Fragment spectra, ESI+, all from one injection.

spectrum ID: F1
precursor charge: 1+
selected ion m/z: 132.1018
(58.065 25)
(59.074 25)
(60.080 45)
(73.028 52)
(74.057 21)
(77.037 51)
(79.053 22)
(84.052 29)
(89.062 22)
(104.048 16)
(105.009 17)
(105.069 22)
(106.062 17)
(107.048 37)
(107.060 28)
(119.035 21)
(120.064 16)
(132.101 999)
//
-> C6H14NO2+; most likely C6H13NO2 as [M+H]+. No structure assigned. Observed at 0.7 min.

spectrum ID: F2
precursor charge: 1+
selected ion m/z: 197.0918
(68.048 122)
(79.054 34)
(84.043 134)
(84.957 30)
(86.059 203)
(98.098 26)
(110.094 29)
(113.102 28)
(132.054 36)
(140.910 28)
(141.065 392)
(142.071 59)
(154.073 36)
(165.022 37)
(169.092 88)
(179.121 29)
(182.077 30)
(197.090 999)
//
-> C9H13N2O3+; most likely C9H12N2O3 as [M+H]+. No structure assigned. This scan alone may not settle the call. Estimated probability 0.84. Observed at 0.8 min.
Peak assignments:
- 197.090 = C9H13N2O3+ precursor
- 141.065 = C6H9N2O2+ loss of C3H4O
- 86.059 = C4H8NO+ loss of C5H5NO2
- 84.043 = C4H6NO+ loss of C5H7NO2
- 79.054 = C6H7+ loss of C3H6N2O3
- 68.048 = C4H6N+ loss of C5H7NO3

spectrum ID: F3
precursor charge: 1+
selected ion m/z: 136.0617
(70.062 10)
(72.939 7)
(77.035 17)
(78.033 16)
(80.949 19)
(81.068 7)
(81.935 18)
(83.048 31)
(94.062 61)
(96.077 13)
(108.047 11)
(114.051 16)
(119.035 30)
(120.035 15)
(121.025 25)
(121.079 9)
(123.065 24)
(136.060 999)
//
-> Composition C5H6N5+; not identified further. This scan alone may not settle the call. Observed at 0.8 min.

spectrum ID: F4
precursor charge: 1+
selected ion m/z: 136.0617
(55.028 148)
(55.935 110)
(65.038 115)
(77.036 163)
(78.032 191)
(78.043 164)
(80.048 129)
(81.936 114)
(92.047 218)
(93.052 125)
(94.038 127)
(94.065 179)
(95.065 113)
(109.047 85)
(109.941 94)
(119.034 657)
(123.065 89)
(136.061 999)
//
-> Composition C5H6N5+; not identified further. Observed at 0.8 min.

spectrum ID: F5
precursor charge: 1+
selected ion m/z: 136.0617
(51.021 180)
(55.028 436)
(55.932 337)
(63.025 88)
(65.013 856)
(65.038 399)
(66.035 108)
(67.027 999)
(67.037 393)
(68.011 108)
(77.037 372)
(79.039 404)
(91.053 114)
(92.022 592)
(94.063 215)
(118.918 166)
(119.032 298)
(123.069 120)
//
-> Composition C5H6N5+; not identified further. Much of the strong signal is not assigned to this ion. Observed at 0.8 min.

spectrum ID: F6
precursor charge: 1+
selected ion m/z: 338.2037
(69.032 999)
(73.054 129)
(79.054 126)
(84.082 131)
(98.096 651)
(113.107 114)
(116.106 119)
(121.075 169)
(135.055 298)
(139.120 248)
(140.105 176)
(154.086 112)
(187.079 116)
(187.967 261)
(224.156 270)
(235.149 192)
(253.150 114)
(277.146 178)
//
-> Small ions: 113.107 C6H13N2+, 98.096 C6H12N+, 84.082 C5H10N+, 79.054 C6H7+. Observed at 0.8 min.

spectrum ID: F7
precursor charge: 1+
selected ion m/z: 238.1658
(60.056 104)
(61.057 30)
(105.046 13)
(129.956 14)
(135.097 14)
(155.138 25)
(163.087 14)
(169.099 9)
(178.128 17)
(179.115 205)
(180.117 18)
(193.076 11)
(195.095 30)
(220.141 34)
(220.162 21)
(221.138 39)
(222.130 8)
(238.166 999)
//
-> Ion formula probably C11H20N5O+. Estimated probability 0.51. Observed at 0.8 min.
Possible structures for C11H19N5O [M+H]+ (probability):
- Argvalin, CC(C)c1ncc(CCCN=C(N)N)[nH]c1=O (44%)
- not listed (56%)
Peak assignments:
- 238.166 = C11H20N5O+ precursor
- 163.087 = C9H11N2O+ loss of C2H9N3

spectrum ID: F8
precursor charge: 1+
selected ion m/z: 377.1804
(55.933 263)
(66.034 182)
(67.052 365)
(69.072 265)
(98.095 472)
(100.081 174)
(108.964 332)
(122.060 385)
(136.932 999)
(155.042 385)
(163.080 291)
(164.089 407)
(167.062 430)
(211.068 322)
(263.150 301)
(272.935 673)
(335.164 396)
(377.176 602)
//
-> Small ions: 98.095 C6H12N+, 66.034 C4H4N+. Observed at 0.8 min.

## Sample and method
Organism or sample type: Antarctic bacteria
Instrument: Agilent QTOF
Sample: treatment: sodium nitroprusside (SNP); medium: M1
Title: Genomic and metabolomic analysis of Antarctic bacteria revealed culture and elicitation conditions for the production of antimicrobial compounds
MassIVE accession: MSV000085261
